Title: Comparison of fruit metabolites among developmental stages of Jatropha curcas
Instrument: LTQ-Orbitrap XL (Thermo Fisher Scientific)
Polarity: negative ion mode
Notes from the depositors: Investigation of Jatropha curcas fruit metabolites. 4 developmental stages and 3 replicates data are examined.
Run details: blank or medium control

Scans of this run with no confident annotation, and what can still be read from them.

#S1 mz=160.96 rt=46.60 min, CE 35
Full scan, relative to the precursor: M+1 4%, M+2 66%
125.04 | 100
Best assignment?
Tentative composition C6H3Cl2O-. A better scan would help confirm this.

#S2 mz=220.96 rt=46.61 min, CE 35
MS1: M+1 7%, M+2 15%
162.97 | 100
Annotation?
[M-H]- of C8H6Cl2O3; best candidate, uncertain: 2,4-Dichlorophenoxyacetic acid, O=C(O)COc1ccc(Cl)cc1Cl. The selected precursor is its M+2 isotope peak. Confidence 0.67.

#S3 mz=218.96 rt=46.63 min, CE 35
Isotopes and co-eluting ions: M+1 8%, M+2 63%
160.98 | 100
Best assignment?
Tentative composition C8H5Cl2O3-.

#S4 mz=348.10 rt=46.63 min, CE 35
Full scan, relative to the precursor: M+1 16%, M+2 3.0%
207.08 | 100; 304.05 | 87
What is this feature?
[M-H]- of C16H19N3O4S; a weak lead is Ampicillin, CC1(C)SC2C(NC(=O)C(N)c3ccccc3)C(=O)N2C1C(=O)O or something close to it. A better scan would help confirm this. Confidence 0.56.
Candidates for C16H19N3O4S [M-H]-, with the chance of each: Ampicillin, CC1(C)SC2C(NC(=O)C(N)c3ccccc3)C(=O)N2C1C(=O)O (0.56); CC1(C)SC2CN(NC(=O)Cc3ccccc3)C(=O)N2C1C(=O)O (0.03); CC1(C(=O)O)CSC2C(NC(=O)C(N)c3ccccc3)C(=O)N2C1 (0.03); other (0.38)

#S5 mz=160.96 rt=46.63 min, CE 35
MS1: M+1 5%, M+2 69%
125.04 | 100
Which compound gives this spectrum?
Tentative composition C6H3Cl2O-. A better scan would help confirm this.

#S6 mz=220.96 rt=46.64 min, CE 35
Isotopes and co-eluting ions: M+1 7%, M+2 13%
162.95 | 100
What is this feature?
Ion formula C8H5Cl2O3-; adduct and structure open. The selected precursor is its M+2 isotope peak.

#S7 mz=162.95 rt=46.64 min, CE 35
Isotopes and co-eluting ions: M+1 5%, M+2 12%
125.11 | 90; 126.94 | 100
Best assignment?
Tentative composition C6H3Cl2O-. The selected precursor is its M+2 isotope peak.

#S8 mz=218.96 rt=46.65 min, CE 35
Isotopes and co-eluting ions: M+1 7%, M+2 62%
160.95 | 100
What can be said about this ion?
Tentative composition C8H5Cl2O3-.

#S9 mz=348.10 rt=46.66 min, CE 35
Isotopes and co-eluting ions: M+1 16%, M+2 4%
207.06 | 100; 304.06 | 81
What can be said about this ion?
[M-H]- of C16H19N3O4S; a weak lead is Ampicillin, CC1(C)SC2C(NC(=O)C(N)c3ccccc3)C(=O)N2C1C(=O)O or something close to it. A better scan would help confirm this. Confidence 0.56.
Candidates for C16H19N3O4S [M-H]-, with the chance of each: Ampicillin, CC1(C)SC2C(NC(=O)C(N)c3ccccc3)C(=O)N2C1C(=O)O (0.56); CC1(C)SC2CN(NC(=O)Cc3ccccc3)C(=O)N2C1C(=O)O (0.06); Penicillin T, CC1(C)SC2C(NC(=O)Cc3ccc(N)cc3)C(=O)N2C1C(=O)O (0.06); cephradine, CC1=C(C(=O)O)N2C(=O)C(NC(=O)C(N)C3=CCC=CC3)C2SC1 (0.04); other (0.28)

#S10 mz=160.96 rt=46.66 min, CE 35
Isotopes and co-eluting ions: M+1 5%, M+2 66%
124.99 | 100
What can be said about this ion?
Tentative composition C6H3Cl2O-. A better scan would help confirm this.

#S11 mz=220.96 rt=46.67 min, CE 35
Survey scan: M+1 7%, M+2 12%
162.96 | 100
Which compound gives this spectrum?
Ion formula C8H5Cl2O3-; adduct and structure open. The selected precursor is its M+2 isotope peak.

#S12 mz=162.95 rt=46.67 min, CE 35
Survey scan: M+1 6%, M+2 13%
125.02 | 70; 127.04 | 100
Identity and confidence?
Tentative composition C6H3Cl2O-. The selected precursor is its M+2 isotope peak.

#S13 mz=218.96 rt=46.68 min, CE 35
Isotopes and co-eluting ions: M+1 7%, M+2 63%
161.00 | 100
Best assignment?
Tentative composition C8H5Cl2O3-. A better scan would help confirm this.

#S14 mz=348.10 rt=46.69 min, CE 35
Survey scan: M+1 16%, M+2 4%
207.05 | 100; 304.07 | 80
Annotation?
[M-H]- of C16H19N3O4S; a weak lead is Ampicillin, CC1(C)SC2C(NC(=O)C(N)c3ccccc3)C(=O)N2C1C(=O)O or something close to it. A better scan would help confirm this. Confidence 0.56.
Candidates for C16H19N3O4S [M-H]-, with the chance of each: Ampicillin, CC1(C)SC2C(NC(=O)C(N)c3ccccc3)C(=O)N2C1C(=O)O (0.56); CC1(C)SC2CN(NC(=O)Cc3ccccc3)C(=O)N2C1C(=O)O (0.03); CC1(C(=O)O)CSC2C(NC(=O)C(N)c3ccccc3)C(=O)N2C1 (0.03); other (0.38)

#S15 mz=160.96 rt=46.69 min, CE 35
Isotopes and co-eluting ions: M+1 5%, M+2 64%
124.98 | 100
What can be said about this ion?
Tentative composition C6H3Cl2O-. A better scan would help confirm this.

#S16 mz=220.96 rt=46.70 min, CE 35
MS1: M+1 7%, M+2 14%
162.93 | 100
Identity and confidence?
Ion formula C8H5Cl2O3-; adduct and structure open. The selected precursor is its M+2 isotope peak.

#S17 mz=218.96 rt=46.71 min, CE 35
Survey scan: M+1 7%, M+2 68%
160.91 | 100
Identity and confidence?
Ion formula C8H5Cl2O3-; adduct and structure open. A better scan would help confirm this.

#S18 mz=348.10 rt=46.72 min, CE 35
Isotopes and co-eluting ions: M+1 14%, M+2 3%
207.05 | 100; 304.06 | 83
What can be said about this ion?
[M-H]- of C16H19N3O4S; a weak lead is Ampicillin, CC1(C)SC2C(NC(=O)C(N)c3ccccc3)C(=O)N2C1C(=O)O or something close to it. A better scan would help confirm this. Confidence 0.56.
Candidates for C16H19N3O4S [M-H]-, with the chance of each: Ampicillin, CC1(C)SC2C(NC(=O)C(N)c3ccccc3)C(=O)N2C1C(=O)O (0.56); CC1(C)SC2CN(NC(=O)Cc3ccccc3)C(=O)N2C1C(=O)O (0.03); CC1(C(=O)O)CSC2C(NC(=O)C(N)c3ccccc3)C(=O)N2C1 (0.03); other (0.38)

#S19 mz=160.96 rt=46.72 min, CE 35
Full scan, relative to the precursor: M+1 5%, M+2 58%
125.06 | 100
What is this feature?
Tentative composition C6H3Cl2O-. A better scan would help confirm this.

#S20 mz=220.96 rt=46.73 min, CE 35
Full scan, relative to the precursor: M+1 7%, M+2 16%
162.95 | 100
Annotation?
Ion formula C8H5Cl2O3-; adduct and structure open. The selected precursor is its M+2 isotope peak.

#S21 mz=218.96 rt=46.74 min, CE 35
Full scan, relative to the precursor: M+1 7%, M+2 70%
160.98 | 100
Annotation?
Tentative composition C8H5Cl2O3-.

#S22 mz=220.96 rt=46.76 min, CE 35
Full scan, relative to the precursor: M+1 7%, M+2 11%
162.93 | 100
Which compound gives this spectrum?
Ion formula C8H5Cl2O3-; adduct and structure open. The selected precursor is its M+2 isotope peak.

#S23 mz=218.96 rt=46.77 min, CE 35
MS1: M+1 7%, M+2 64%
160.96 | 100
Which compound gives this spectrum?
[M-H]- of C8H6Cl2O3; a weak lead is 2,4-Dichlorophenoxyacetic acid, O=C(O)COc1ccc(Cl)cc1Cl or something close to it. Confidence 0.66.
Candidates for C8H6Cl2O3 [M-H]-, with the chance of each: 2,4-Dichlorophenoxyacetic acid, O=C(O)COc1ccc(Cl)cc1Cl (0.33); 3,4-dichlorophenoxyacetic acid, O=C(O)COc1ccc(Cl)c(Cl)c1 (0.04); other (0.63)

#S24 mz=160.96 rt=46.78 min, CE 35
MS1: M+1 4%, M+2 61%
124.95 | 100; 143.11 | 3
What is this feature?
Tentative composition C6H3Cl2O-. A better scan would help confirm this.

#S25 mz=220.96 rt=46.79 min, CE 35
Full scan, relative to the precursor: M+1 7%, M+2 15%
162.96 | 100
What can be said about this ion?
Ion formula C8H5Cl2O3-; adduct and structure open. The selected precursor is its M+2 isotope peak.

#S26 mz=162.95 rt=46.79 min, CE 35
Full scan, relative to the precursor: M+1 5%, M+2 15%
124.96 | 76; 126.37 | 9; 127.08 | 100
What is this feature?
Tentative composition C6H3Cl2O-. The selected precursor is its M+2 isotope peak.

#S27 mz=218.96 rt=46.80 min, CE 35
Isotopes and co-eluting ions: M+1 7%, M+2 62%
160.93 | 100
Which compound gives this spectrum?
Ion formula C8H5Cl2O3-; adduct and structure open. A better scan would help confirm this.

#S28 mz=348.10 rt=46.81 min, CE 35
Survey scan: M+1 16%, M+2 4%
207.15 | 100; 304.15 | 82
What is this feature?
Tentative composition C16H18N3O4S-. A better scan would help confirm this.

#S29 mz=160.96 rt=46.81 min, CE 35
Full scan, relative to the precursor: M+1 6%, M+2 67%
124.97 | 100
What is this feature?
Tentative composition C6H3Cl2O-. A better scan would help confirm this.
